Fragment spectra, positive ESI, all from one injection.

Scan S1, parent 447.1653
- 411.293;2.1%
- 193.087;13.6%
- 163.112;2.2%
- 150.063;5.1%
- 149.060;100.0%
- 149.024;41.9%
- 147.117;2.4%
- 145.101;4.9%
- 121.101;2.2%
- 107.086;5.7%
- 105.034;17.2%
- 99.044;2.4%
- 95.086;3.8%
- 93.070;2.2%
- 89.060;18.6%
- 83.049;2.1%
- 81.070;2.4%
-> Fragments: 149.060 C9H9O2+, 149.024 C8H5O3+. Ion formula probably C23H27O9+. tR 293 s.

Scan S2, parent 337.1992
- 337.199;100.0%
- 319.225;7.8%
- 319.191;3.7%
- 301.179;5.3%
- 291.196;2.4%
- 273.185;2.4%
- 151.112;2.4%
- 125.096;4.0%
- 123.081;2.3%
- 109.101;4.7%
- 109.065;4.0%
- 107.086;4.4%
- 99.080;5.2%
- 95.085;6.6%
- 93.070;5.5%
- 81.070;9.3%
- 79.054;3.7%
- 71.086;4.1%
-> Ion formula probably C17H30NaO5+. Another ion of the same compound would help confirm this. tR 294 s.

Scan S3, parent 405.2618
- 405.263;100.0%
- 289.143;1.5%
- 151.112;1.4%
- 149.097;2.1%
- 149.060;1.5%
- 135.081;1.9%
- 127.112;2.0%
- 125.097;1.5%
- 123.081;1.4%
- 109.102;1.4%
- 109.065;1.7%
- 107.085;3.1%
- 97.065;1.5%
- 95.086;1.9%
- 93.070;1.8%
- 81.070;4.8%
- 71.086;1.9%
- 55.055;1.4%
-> Ion formula probably C22H38NaO5+. This scan alone may not settle the call. tR 295 s.
Structure candidates for C22H38O5 [M+Na]+, most likely first: 15(R)-15-methyl Prostaglandin F2-alpha methyl ester, CCCCCC(C)(O)C=CC1C(O)CC(O)C1CC=CCCCC(=O)OC (0.19); other (0.81)

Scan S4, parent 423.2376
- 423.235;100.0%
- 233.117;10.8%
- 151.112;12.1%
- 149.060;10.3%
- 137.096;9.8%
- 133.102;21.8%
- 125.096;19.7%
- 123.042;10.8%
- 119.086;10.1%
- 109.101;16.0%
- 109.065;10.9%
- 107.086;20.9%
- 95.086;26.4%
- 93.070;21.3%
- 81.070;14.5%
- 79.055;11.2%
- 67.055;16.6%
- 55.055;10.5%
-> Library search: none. Formula candidates: C23H35O7+, score 0.85. The first would be C23H34O7 as [M+H]+. Assuming C23H35O7+: assigned ions: 133.102 C10H13+, 95.086 C7H11+. tR 296 s.

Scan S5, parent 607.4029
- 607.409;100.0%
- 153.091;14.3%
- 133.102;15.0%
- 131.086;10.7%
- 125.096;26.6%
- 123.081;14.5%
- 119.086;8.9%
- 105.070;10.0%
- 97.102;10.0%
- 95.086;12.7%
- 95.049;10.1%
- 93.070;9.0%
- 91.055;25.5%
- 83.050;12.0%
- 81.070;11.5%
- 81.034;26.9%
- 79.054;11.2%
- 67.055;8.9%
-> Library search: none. No formula scored well. Low-mass fragments fit 133.102 C10H13+, 125.096 C8H13O+, 123.081 C8H11O+, 95.086 C7H11+, 91.055 C7H7+, 83.050 C5H7O+, 81.070 C6H9+, 81.034 C5H5O+. tR 296 s.

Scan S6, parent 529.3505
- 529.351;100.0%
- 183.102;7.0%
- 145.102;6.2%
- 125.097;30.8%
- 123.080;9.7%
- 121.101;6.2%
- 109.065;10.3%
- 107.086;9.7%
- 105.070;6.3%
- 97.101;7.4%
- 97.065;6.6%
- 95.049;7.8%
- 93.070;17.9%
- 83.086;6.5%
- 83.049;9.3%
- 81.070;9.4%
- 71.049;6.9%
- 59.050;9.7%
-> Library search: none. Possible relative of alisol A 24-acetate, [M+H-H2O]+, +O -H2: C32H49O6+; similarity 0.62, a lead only. No formula scored well. Low-mass fragments fit 125.097 C8H13O+, 123.080 C8H11O+, 109.065 C7H9O+, 107.086 C8H11+, 93.070 C7H9+, 83.049 C5H7O+, 81.070 C6H9+, 59.050 C3H7O+. tR 297 s.

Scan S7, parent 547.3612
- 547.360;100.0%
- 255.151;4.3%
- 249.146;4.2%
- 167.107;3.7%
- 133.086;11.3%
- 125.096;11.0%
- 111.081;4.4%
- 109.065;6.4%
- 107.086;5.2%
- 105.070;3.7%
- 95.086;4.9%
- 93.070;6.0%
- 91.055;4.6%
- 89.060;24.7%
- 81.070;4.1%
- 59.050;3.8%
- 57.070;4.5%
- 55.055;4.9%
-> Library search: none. Formula candidates: C30H52NaO7+, score 0.30; C32H51O7+, score 0.19. Low-mass fragments fit 133.086 C6H13O3+, 125.096 C8H13O+, 109.065 C7H9O+, 107.086 C8H11+, 95.086 C7H11+, 93.070 C7H9+, 89.060 C4H9O2+, 55.055 C4H7+. tR 297 s.

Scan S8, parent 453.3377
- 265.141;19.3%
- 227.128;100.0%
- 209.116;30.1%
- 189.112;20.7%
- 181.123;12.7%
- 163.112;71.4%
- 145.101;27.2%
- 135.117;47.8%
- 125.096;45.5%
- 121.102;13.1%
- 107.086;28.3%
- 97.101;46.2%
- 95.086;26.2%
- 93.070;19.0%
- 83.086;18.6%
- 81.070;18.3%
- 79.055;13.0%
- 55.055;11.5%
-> Fragment formulas: 163.112 C11H15O+, 135.117 C10H15+, 125.096 C8H13O+, 97.101 C7H13+. Ion formula probably C30H45O3+. tR 297 s.

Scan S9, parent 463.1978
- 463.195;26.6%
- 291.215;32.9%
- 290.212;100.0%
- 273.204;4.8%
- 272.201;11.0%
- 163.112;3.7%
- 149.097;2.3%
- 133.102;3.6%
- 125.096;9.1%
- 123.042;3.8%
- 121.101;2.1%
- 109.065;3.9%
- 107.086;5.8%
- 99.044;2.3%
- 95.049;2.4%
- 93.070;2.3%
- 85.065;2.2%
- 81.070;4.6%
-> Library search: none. No formula scored well. Low-mass fragments fit 125.096 C8H13O+, 107.086 C8H11+. tR 297 s.

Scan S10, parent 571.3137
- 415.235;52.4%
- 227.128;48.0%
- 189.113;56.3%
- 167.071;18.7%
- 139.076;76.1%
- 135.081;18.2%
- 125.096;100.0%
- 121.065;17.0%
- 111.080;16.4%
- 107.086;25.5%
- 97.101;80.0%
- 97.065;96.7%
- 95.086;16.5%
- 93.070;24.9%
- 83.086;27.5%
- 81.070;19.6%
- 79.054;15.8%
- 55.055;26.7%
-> Assigned ions: 415.235 C21H35O8+, 189.113 C9H17O4+, 139.076 C8H11O2+, 125.096 C8H13O+, 97.101 C7H13+, 97.065 C6H9O+. Ion C29H47O11+, likely [M+H]+ of C29H46O11; structure open. tR 298 s.

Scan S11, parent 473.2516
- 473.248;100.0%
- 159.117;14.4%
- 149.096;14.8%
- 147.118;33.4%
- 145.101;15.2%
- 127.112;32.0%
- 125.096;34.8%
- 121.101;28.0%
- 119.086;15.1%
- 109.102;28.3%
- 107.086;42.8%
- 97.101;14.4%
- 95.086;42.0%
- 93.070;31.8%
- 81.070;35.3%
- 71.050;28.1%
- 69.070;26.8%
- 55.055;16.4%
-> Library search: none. Formula candidates: C27H37O7+, score 0.20. Low-mass fragments fit 147.118 C11H15+, 127.112 C8H15O+, 125.096 C8H13O+, 109.102 C8H13+, 107.086 C8H11+, 95.086 C7H11+, 93.070 C7H9+, 81.070 C6H9+. tR 298 s.

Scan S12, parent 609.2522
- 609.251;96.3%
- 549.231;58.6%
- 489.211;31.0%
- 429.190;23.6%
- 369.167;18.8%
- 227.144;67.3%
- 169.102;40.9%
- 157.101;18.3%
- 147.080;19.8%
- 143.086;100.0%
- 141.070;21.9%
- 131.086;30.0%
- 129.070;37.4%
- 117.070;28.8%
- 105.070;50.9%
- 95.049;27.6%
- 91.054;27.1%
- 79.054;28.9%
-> Fragments: 549.231 C26H38NaO11+, 227.144 C16H19O+, 143.086 C11H11+. Ion C28H42NaO13+, likely [M+Na]+ of C28H42O13; structure open. tR 298 s.

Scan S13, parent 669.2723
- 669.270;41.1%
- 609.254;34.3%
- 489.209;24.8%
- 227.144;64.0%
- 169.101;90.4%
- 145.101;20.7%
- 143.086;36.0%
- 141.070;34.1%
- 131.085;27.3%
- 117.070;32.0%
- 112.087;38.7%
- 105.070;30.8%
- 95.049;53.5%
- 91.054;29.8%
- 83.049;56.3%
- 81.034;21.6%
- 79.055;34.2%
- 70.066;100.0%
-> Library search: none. No formula scored well. Losses from the precursor: C2H4O2 to 609.254, C6H12O6 to 489.209. Low-mass fragments fit 169.101 C13H13+, 143.086 C11H11+, 141.070 C11H9+, 112.087 C5H10N3+, 95.049 C6H7O+, 83.049 C5H7O+, 79.055 C6H7+, 70.066 C4H8N+. tR 299 s.

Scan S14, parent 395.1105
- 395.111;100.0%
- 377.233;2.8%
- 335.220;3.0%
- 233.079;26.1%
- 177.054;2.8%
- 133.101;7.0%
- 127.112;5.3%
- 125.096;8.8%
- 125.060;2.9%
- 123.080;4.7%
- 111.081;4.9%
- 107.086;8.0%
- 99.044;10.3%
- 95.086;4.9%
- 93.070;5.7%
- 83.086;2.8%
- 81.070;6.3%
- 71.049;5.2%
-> Main product ions: 233.079 C11H14NaO4+, 99.044 C5H7O2+. Likely COc1cc(C(=O)C2(C)OC2(C)C(=O)c2ccc(O)c(OC)c2)ccc1O or a close isomer (C20H20O7, [M+Na]+). tR 299 s.
Structure candidates for C20H20O7 [M+Na]+, most likely first: COc1cc(C(=O)C2(C)OC2(C)C(=O)c2ccc(O)c(OC)c2)ccc1O (0.20); other (0.80)

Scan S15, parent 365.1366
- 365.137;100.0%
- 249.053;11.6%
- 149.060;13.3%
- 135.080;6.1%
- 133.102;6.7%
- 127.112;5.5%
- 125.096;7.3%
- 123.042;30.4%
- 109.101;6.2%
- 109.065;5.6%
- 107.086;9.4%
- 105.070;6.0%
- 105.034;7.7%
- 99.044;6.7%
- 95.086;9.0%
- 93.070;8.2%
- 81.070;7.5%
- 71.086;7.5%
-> Fragments: 149.060 C9H9O2+, 123.042 C5H8NaO2+. Ion formula probably C20H22NaO5+. tR 300 s.

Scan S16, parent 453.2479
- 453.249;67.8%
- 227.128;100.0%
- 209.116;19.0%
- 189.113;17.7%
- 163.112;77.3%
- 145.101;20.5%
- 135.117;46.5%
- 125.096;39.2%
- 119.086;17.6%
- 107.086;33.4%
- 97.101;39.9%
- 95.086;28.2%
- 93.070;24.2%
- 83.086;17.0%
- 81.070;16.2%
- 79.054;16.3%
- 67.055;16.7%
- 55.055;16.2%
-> Ion formula probably C22H38NaO8+. Another ion of the same compound would help confirm this. tR 300 s.

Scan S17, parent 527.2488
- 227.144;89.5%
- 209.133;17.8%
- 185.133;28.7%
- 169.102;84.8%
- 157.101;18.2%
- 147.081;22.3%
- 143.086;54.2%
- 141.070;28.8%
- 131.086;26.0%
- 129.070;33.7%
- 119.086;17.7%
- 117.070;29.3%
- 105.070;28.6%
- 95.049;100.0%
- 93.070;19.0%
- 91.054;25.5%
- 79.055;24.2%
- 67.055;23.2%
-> Fragments: 227.144 C16H19O+, 169.102 C13H13+, 95.049 C6H7O+. Ion C26H39O11+, likely [M+H]+ of C26H38O11; structure open. tR 300 s.

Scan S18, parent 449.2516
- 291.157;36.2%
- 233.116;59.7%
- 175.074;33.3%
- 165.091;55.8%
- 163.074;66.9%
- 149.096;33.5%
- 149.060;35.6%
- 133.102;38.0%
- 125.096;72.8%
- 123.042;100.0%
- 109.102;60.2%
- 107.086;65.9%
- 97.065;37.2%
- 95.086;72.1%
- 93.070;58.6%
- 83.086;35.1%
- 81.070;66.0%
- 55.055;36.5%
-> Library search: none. Formula candidates: C23H38NaO7+, score 0.09. Low-mass fragments fit 133.102 C10H13+, 125.096 C8H13O+, 109.102 C8H13+, 107.086 C8H11+, 97.065 C6H9O+, 95.086 C7H11+, 93.070 C7H9+, 81.070 C6H9+. tR 301 s.

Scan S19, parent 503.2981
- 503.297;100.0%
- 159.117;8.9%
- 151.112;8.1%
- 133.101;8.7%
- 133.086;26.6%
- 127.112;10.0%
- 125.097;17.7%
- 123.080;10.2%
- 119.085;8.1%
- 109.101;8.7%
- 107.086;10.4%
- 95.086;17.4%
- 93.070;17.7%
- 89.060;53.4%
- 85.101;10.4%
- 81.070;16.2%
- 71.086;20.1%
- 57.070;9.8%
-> Ion formula probably C22H48O10P+. The call may need more than this one scan. tR 301 s.
Structure candidates for C22H47O10P [M+H]+, most likely first: CCCCOCCOCCOP(=O)(OCCOCCOCCC)OCCOCCOCCC (in silico) (0.10); other (0.90)

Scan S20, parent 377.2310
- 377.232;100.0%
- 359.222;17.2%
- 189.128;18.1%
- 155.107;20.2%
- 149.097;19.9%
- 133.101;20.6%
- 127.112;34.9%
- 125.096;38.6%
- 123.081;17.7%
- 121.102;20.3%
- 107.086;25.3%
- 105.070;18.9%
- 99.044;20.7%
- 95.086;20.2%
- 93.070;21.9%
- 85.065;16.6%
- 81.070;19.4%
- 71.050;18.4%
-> Peaks explained: 133.101 C10H13+, 127.112 C8H15O+, 125.096 C8H13O+, 107.086 C8H11+, 99.044 C5H7O2+, 93.070 C7H9+. Ion formula probably C22H33O5+. tR 301 s.

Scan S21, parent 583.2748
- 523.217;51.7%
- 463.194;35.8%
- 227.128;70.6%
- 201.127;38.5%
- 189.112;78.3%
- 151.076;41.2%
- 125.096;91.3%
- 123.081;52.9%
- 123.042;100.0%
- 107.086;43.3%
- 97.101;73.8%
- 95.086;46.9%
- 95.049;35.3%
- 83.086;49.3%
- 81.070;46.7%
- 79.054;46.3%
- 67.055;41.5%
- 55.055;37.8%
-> Ion formula probably C27H44NaO12+. Another ion of the same compound would help confirm this. tR 301 s.

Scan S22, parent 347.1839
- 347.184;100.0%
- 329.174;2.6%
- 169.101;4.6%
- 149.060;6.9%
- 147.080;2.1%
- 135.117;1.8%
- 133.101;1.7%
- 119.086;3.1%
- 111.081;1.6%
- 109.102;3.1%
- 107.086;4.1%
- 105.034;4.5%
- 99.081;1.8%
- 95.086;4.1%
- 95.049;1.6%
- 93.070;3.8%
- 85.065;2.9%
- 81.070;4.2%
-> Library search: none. Formula candidates: C20H27O5+, score 0.75. Assuming C20H27O5+: fragment formulas: 169.101 C13H13+, 149.060 C9H9O2+, 107.086 C8H11+, 105.034 C7H5O+, 95.086 C7H11+, 81.070 C6H9+. Losses from the precursor: H2O to 329.174. tR 302 s.

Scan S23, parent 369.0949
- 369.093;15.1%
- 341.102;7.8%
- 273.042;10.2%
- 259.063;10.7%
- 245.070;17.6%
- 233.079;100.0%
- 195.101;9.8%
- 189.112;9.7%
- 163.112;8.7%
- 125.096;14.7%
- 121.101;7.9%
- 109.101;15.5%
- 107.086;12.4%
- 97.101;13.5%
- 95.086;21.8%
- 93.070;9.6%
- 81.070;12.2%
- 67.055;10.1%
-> Main product ions: 233.079 C11H14NaO4+, 125.096 C8H13O+, 109.101 C8H13+, 95.086 C7H11+. Ion formula probably C18H18NaO7+. tR 302 s.

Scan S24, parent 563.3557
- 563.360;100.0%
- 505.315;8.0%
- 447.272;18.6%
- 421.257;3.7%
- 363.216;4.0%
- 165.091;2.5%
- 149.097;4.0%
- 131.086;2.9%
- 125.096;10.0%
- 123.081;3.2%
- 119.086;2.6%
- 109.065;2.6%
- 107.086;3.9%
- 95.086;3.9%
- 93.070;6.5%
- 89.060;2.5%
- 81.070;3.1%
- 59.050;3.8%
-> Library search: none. No formula scored well. Low-mass fragments fit 149.097 C10H13O+, 125.096 C8H13O+, 123.081 C8H11O+, 107.086 C8H11+, 95.086 C7H11+, 93.070 C7H9+, 81.070 C6H9+, 59.050 C3H7O+. tR 302 s.

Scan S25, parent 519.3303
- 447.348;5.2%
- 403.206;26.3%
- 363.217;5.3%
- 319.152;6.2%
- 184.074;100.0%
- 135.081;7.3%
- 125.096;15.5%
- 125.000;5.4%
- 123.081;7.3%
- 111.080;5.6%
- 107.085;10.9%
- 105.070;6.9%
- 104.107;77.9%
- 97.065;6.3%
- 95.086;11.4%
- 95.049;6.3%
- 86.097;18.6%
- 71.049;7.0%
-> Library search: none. No formula scored well. Low-mass fragments fit 135.081 C9H11O+, 125.096 C8H13O+, 123.081 C8H11O+, 107.085 C8H11+, 104.107 C5H14NO+, 95.086 C7H11+, 86.097 C5H12N+, 71.049 C4H7O+. tR 303 s.

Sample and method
Source: Homo sapiens
Acquired on: Q Exactive
Study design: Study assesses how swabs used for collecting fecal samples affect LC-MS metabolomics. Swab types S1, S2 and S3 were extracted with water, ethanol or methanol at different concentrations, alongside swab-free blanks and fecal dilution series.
Run details: extract: 90% ethanol; material: feces; swab type: S2; method: C18 RP-UHPLC Q Exactive positive
Project: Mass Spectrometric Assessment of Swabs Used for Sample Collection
Tags: Swab, metabolomics, GNPS, feces
Accession: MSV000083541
